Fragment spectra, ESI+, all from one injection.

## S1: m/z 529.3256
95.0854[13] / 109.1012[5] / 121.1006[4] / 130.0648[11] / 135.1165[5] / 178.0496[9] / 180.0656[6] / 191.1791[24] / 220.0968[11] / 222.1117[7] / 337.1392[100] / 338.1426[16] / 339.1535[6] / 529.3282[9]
Low-mass fragments fit 130.0648 C9H8N+, 95.0854 C7H11+. Retention 13.5 min.

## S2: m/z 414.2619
95.0851[45] (C7H11+) / 109.1008[19] (C8H13+) / 121.1012[12] / 135.1165[21] / 191.1793[38] / 206.0809[38] (C11H12NO3+) / 222.0755[48] (C11H12NO4+) / 222.1121[100] (C12H16NO3+) / 223.1164[15] / 224.0549[29] / 226.0710[13] / 354.2256[34] / 398.2146[14] / 414.2643[45] (C25H36NO4+ (precursor))
Best ion formula, uncertain: C25H36NO4+. (p = 0.65). Retention 13.5 min.

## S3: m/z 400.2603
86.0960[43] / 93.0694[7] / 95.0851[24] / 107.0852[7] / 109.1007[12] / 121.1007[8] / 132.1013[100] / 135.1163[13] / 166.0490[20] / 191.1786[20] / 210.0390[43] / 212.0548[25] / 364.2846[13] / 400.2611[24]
Best ion formula, uncertain: C26H35NNaO+. This ion alone may not settle the call. Much of the strong signal is not assigned to this ion. Retention 13.5 min.

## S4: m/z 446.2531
86.0959[11] (C5H12N+) / 95.0852[10] (C7H11+) / 109.1002[8] (C8H13+) / 132.1013[22] (C6H14NO2+) / 191.1791[9] / 252.0858[7] (C12H14NO5+) / 356.2222[28] (C22H30NO3+ (C3H6O3 lost)) / 357.2250[8] / 396.2166[8] (C24H30NO4+ (CH6O2 lost)) / 400.2612[20] / 402.2591[8] / 414.2270[100] (C24H32NO5+ (CH4O lost)) / 415.2310[28] / 444.3093[13]
[M+H]+ of C25H35NO6; a weak lead is C=C1CCCC2C1(C)CCC(C)C2(C)Cc1cc(C(=O)OC)c(O)c(NC(=O)CO)c1O or something close to it. (p = 0.50). Retention 13.5 min.
Structure candidates for C25H35NO6 [M+H]+, most likely first: C=C1CCCC2C1(C)CCC(C)C2(C)Cc1cc(C(=O)OC)c(O)c(NC(=O)CO)c1O, p=0.24; C=C1C(C)CCCC1(C)CCC(C)=CCC1=C(O)C(NC(C(=O)O)C(C)O)=CC(=O)C1=O, p=0.03; other, p=0.73

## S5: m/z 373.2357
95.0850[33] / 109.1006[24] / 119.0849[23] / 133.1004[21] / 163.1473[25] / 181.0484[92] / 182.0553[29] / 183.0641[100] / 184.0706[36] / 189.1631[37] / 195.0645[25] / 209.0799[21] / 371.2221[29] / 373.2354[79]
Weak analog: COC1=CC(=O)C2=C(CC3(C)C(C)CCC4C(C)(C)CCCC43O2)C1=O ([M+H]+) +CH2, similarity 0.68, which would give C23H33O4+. Ranked ion formulas (unconfirmed): C23H33O4+ 0.71. Under C23H33O4+: peaks explained: 209.0799 C11H13O4+, 195.0645 C10H11O4+, 189.1631 C14H21+, 183.0641 C9H11O4+, 181.0484 C9H9O4+, 163.1473 C12H19+, 133.1004 C10H13+, 119.0849 C9H11+, 109.1006 C8H13+, 95.0850 C7H11+. Retention 13.6 min.

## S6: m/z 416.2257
91.0538[28] (C7H7+) / 95.0849[24] (C7H11+) / 109.1006[11] (C8H13+) / 152.0524[11] (C8H10NS+) / 191.1787[23] / 206.0806[23] (C11H12NO3+) / 222.0749[27] / 224.0545[19] / 354.2240[100] (C23H32NS+ (CH2O3 lost)) / 355.2277[25] / 398.2141[39] (C24H32NO2S+ (H2O lost)) / 414.2258[17] / 414.2625[22] / 416.2253[84] (C24H34NO3S+ (precursor))
Likely formula C24H33NO3S ([M+H]+, ion C24H34NO3S+). This scan alone may not settle the call. (p = 0.88). Retention 13.6 min.

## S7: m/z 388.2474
95.0850[30] (C7H11+) / 109.1006[11] (C8H13+) / 135.1168[9] / 163.0499[8] / 166.0494[30] (C8H8NO3+) / 191.1779[17] / 192.1015[8] (C11H14NO2+) / 196.0598[29] (C9H10NO4+) / 328.2269[65] (C21H30NO2+ (C2H4O2 lost)) / 329.2295[15] / 355.2233[27] / 356.2222[100] (C22H30NO3+ (CH4O lost)) / 357.2253[24] / 388.2477[77] (C23H34NO4+ (precursor))
Likely formula C23H33NO4 ([M+H]+, ion C23H34NO4+). (p = 0.82). Retention 13.6 min.

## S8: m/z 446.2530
86.0960[9] (C5H12N+) / 95.0851[13] (C7H11+) / 109.1004[8] (C8H13+) / 132.1014[17] (C6H14NO2+) / 135.1159[6] / 191.1790[10] / 252.0861[11] (C12H14NO5+) / 254.1014[7] (C12H16NO5+) / 356.2217[27] (C22H30NO3+ (C3H6O3 lost)) / 400.2608[20] / 414.2271[100] (C24H32NO5+ (CH4O lost)) / 415.2307[25] / 444.2743[7] / 444.3102[14]
[M+H]+ of C25H35NO6; a weak lead is C=C1CCCC2C1(C)CCC(C)C2(C)Cc1cc(C(=O)OC)c(O)c(NC(=O)CO)c1O or something close to it. (p = 0.50). Retention 13.6 min.
Structure candidates for C25H35NO6 [M+H]+, most likely first: C=C1CCCC2C1(C)CCC(C)C2(C)Cc1cc(C(=O)OC)c(O)c(NC(=O)CO)c1O, p=0.24; C=C1C(C)CCCC1(C)CCC(C)=CCC1=C(O)C(NC(C(=O)O)C(C)O)=CC(=O)C1=O, p=0.03; other, p=0.73

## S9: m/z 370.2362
95.0851[7] (C7H11+) / 121.1007[5] / 178.0491[24] (C9H8NO3+) / 179.0568[40] / 180.0645[25] (C9H10NO3+) / 181.0488[13] / 183.0646[11] / 184.0718[5] / 189.1624[4] (C14H21+) / 191.1790[5] / 221.0803[12] / 341.2104[5] (C22H29O3+ (CH3N lost)) / 368.2227[43] / 370.2372[100] (C23H32NO3+ (precursor))
Likely formula C23H31NO3 ([M+H]+, ion C23H32NO3+). (p = 0.89). Retention 13.7 min.

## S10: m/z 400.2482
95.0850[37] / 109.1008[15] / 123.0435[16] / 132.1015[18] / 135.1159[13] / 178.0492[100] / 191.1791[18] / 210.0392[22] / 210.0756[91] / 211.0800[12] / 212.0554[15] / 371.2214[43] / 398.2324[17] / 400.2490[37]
Low-mass fragments fit 109.1008 C8H13+, 95.0850 C7H11+. Retention 13.8 min.

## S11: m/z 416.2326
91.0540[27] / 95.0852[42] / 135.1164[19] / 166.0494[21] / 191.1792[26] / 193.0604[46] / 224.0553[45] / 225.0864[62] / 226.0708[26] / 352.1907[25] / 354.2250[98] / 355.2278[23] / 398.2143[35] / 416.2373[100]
Low-mass fragments fit 95.0852 C7H11+, 91.0540 C7H7+. Commonly read as 91.0540 (benzyl or tropylium), though other structures fit. Retention 13.8 min.

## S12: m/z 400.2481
95.0851[29] (C7H11+) / 109.1010[13] (C8H13+) / 123.0438[14] (C7H7O2+) / 132.1013[17] (C6H14NO2+) / 135.1166[11] / 178.0493[100] (C9H8NO3+) / 179.0537[13] / 191.1786[15] / 210.0390[15] / 210.0756[89] (C10H12NO4+) / 211.0801[12] / 371.2213[19] (C23H31O4+ (CH3N lost)) / 398.2328[14] / 400.2493[35] (C24H34NO4+ (precursor))
Best ion formula, uncertain: C24H34NO4+. This ion alone may not settle the call. (p = 0.56). Retention 13.8 min.

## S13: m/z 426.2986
81.0691[5] (C6H9+) / 85.0281[6] (C4H5O2+) / 93.0695[8] (C7H9+) / 95.0851[8] (C7H11+) / 97.0643[5] (C6H9O+) / 109.1005[6] (C8H13+) / 134.0959[96] (C9H12N+) / 135.0990[9] / 135.1148[5] / 180.1012[100] (C10H14NO2+) / 181.1047[13] / 247.2059[4] / 424.2417[4] / 426.3000[40] (C27H40NO3+ (precursor))
Likely formula C27H39NO3 ([M+H]+, ion C27H40NO3+). (p = 0.90). Retention 13.8 min.
Structure candidates for C27H39NO3 [M+H]+, most likely first: Spongidepsin, C#CCCCC1CC(C)CCC(C)CC(C)C(=O)N(C)C(Cc2ccccc2)C(=O)O1, p=0.44; other, p=0.56

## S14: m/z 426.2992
79.0537[4] (C6H7+) / 81.0694[5] (C6H9+) / 93.0695[9] (C7H9+) / 95.0851[9] (C7H11+) / 97.0644[4] (C6H9O+) / 107.0851[5] (C8H11+) / 109.1004[5] (C8H13+) / 121.1008[6] / 134.0958[97] (C9H12N+) / 135.0988[9] / 135.1163[4] / 180.1012[100] (C10H14NO2+) / 181.1045[10] / 426.2999[36] (C27H40NO3+ (precursor))
Likely formula C27H39NO3 ([M+H]+, ion C27H40NO3+). (p = 0.90). Retention 13.9 min.
Structure candidates for C27H39NO3 [M+H]+, most likely first: Spongidepsin, C#CCCCC1CC(C)CCC(C)CC(C)C(=O)N(C)C(Cc2ccccc2)C(=O)O1, p=0.44; other, p=0.56

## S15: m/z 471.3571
93.0691[5] (C7H9+) / 95.0851[9] (C7H11+) / 107.0852[4] (C8H11+) / 109.1000[6] (C8H13+) / 121.1002[5] / 134.0957[67] (C9H12N+) / 135.0990[5] / 135.1166[5] / 180.1013[68] (C10H14NO2+) / 181.1049[7] / 191.1794[4] / 426.2999[100] (C27H40NO3+ (C2H7N lost)) / 427.3034[29] / 428.3081[4]
Best ion formula, uncertain: C29H47N2O3+. (p = 0.75). Retention 13.9 min.

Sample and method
Organism: Dactylospongia (sponge)
This injection: setting: Solomon Islands; extract: dichloromethane-methanol (1:1); material: frozen sponge tissue; method: C18 reversed phase, positive ESI, Bruker ImpactII Qq-TOF
Project: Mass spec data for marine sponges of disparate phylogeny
